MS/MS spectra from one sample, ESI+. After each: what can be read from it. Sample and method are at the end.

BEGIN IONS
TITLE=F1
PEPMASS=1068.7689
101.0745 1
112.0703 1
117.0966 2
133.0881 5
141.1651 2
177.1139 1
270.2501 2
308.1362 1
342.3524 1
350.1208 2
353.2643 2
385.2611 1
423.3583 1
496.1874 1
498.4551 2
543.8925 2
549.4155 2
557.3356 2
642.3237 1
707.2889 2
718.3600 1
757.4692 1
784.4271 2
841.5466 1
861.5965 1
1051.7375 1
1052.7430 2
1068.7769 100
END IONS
Mass differences fit NH3 to 1051.7375. Fragments with one fitting formula: 141.1651 C10H21+. RT = 1752 s

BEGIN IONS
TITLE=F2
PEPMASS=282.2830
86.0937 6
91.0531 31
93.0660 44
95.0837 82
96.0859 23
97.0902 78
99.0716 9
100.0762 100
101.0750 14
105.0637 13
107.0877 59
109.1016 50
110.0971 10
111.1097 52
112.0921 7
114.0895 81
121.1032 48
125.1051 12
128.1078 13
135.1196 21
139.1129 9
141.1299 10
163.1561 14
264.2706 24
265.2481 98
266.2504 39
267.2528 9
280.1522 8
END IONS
The ion is C18H36NO+. May be an in-source fragment. RT = 1763 s

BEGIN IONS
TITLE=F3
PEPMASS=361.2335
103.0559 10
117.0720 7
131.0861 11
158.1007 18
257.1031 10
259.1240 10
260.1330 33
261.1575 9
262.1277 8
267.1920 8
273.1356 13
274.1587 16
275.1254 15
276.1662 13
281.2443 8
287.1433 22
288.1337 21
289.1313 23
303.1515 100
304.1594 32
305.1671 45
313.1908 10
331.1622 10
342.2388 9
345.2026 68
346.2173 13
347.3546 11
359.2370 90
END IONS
Mass differences fit C4H8 to 305.1671. Fragments with one fitting formula: 131.0861 C10H11+. RT = 1766 s

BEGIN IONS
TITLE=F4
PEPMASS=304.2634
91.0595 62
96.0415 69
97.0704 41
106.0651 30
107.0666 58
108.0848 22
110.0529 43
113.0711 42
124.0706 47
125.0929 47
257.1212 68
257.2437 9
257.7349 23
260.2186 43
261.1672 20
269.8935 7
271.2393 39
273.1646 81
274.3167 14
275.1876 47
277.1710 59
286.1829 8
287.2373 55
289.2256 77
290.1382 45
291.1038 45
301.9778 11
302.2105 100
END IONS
Fragments with one fitting formula: 106.0651 C7H8N+. RT = 1766 s

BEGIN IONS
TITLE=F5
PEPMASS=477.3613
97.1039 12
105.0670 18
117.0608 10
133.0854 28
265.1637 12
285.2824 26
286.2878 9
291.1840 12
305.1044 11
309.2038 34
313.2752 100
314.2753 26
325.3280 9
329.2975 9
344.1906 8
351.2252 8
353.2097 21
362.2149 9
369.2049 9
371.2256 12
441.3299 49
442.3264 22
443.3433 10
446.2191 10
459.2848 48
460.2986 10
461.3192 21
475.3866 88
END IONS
Best ion formula, uncertain: C29H49O5+. Much of the strong signal is not assigned to this ion. RT = 1769 s

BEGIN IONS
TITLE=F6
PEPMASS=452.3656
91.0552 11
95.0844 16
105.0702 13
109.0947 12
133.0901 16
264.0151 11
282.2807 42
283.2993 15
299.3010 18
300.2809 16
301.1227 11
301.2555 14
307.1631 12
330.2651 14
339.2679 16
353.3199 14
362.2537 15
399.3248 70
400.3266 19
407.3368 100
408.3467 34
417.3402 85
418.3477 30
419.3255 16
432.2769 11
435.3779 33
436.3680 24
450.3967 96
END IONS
Fragments with one fitting formula: 105.0702 C8H9+, 91.0552 C7H7+. RT = 1770 s

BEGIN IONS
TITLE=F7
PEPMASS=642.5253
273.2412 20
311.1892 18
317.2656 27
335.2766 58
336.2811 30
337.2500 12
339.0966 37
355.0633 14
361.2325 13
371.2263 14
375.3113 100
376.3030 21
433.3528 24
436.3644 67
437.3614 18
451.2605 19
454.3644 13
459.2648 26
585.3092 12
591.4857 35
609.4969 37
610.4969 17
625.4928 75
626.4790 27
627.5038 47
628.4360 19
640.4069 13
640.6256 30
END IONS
Mass differences fit NH3 to 625.4928, CH4O to 610.4969. RT = 1788 s

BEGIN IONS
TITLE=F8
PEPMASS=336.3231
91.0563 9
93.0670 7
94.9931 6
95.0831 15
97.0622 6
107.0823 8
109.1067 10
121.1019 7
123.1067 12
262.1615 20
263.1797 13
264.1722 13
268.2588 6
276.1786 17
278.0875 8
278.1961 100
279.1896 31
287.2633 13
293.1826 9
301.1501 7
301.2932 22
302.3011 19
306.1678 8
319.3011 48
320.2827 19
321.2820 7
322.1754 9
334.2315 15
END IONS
Fragments with one fitting formula: 121.1019 C9H13+. RT = 1788 s

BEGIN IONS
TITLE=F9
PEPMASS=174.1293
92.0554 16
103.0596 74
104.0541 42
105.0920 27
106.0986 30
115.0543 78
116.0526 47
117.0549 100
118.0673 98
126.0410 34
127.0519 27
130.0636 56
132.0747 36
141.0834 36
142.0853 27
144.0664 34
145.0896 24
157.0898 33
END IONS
C12H16N+; most likely C12H15N as [M+H]+. No structure assigned. Much of the strong signal is not assigned to this ion. RT = 1789 s

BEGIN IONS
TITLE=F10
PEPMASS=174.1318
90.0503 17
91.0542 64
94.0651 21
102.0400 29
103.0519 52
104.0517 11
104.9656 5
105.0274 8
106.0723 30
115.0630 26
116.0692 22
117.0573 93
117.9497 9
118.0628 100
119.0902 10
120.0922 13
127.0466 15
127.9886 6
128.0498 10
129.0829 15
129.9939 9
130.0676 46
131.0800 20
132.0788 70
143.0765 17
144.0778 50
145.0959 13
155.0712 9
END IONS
No confident match or formula. RT = 1792 s

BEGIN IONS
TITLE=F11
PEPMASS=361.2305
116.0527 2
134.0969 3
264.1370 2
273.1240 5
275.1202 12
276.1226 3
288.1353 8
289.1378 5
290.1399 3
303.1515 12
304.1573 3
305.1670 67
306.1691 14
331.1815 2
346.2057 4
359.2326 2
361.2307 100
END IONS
C24H29N2O+; most likely C24H28N2O as [M+H]+. No structure assigned. RT = 1793 s.
Peak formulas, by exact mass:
361.2307 C24H29N2O+ (precursor)
305.1670 C20H21N2O+
303.1515 C20H19N2O+
275.1202 C18H15N2O+

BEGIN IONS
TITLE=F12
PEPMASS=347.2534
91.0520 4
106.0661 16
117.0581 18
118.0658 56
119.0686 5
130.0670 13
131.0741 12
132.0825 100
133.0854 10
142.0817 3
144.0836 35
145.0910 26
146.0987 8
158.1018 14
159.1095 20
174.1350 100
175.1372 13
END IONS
Fragments with one fitting formula: 118.0658 C8H8N+, 106.0661 C7H8N+. RT = 1793 s

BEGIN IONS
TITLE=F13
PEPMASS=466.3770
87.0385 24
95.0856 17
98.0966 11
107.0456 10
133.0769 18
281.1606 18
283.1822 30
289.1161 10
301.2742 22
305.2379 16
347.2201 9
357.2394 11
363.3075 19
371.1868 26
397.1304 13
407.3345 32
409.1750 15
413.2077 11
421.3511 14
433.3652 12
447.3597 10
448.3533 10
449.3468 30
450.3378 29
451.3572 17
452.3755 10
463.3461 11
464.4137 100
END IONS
Mass differences fit NH3 to 449.3468, CH3NO to 421.3511. Fragments with one fitting formula: 98.0966 C6H12N+, 95.0856 C7H11+. RT = 1796 s

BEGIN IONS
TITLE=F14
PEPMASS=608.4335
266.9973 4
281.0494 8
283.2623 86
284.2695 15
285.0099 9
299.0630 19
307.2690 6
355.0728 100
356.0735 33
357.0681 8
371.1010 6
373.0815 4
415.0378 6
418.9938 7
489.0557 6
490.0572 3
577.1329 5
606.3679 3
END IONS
Reads as siloxane background ion. RT = 1802 s

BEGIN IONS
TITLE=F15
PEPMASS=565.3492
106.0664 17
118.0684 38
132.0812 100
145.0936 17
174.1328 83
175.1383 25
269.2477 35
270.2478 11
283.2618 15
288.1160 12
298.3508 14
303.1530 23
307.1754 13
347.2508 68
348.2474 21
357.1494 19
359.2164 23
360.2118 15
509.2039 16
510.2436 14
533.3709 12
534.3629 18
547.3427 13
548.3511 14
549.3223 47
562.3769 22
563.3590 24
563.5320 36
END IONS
Fragments with one fitting formula: 132.0812 C9H10N+, 106.0664 C7H8N+. RT = 1803 s

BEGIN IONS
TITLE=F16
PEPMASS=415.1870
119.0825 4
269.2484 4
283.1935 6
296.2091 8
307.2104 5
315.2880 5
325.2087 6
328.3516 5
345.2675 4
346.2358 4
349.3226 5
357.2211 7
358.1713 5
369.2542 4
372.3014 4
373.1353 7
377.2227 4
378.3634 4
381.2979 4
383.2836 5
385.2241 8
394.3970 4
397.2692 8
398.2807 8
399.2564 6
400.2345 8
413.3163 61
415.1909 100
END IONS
Mass differences fit C3H6 to 373.1353. RT = 1811 s

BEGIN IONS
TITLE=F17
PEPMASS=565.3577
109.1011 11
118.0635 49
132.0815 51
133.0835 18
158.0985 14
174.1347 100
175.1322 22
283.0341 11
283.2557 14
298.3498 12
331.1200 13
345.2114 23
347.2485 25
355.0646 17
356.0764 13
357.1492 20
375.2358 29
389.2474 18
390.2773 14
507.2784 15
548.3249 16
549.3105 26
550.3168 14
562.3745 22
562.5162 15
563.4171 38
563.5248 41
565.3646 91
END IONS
Mass differences fit NH3 to 548.3249. Fragments with one fitting formula: 132.0815 C9H10N+, 109.1011 C8H13+. RT = 1822 s

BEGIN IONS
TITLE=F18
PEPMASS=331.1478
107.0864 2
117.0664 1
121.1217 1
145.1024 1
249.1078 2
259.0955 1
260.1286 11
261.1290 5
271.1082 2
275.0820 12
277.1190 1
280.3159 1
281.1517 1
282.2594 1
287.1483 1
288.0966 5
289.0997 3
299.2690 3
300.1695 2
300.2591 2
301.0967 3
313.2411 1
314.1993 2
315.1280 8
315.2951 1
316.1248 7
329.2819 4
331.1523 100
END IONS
Mass differences fit C3H6 to 289.0997, C4H8 to 275.0820. Fragments with one fitting formula: 145.1024 C11H13+, 107.0864 C8H11+. Tentative formulas, best first: C18H20FN2O3+ (score 0.21, explains 53%). RT = 1825 s

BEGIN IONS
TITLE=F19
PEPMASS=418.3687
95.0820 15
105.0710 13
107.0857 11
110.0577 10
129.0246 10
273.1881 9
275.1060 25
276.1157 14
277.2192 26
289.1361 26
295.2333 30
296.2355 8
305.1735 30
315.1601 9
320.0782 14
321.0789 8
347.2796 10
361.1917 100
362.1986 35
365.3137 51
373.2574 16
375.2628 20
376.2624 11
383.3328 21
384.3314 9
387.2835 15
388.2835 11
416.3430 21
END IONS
Fragments with one fitting formula: 107.0857 C8H11+, 105.0710 C8H9+. RT = 1835 s

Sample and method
Instrument: micrOTOF-Q II
Preparation in this study: Cultivation in A1 liquid medium, ethyl acetate extraction, LC-MS on micrOTOF-Q II.
Extract: ethyl acetate
Medium: A1 liquid medium
Run type: medium control
Material: culture extract
Study: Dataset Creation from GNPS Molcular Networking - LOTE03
Tags: Marine, Bacteria
